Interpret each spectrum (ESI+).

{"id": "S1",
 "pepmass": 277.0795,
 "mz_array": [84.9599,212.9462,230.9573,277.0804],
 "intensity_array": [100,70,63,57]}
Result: Ion formula C11H14N2NaO5+; adduct and structure open. Another ion of the same compound would help confirm this. Some main peaks are unassigned, so the spectrum may be mixed. It comes off at 7.3 min.

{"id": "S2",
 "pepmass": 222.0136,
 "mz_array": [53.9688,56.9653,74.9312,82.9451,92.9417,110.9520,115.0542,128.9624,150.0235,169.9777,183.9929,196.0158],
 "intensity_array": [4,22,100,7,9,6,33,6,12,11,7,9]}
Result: Reads as inorganic or metal-containing ion. (p = 0.80). It comes off at 15.2 min.

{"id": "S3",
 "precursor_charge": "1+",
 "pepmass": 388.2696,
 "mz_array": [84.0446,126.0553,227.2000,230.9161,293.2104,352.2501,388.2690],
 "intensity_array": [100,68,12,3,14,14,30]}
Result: Candidate ion formulas, none certain: C20H38NO6+ (score 0.61, explains 53%). Under C20H38NO6+: peaks explained: 227.2000 C14H27O2+, 126.0553 C6H8NO2+, 84.0446 C4H6NO+. It comes off at 15.6 min.

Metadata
Organism or sample type: Camellia sinensis
Acquired on: Thermo Q-Exactive Focus
Preparation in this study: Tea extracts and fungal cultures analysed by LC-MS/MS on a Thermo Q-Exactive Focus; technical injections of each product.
Material: dark tea leaves
Title: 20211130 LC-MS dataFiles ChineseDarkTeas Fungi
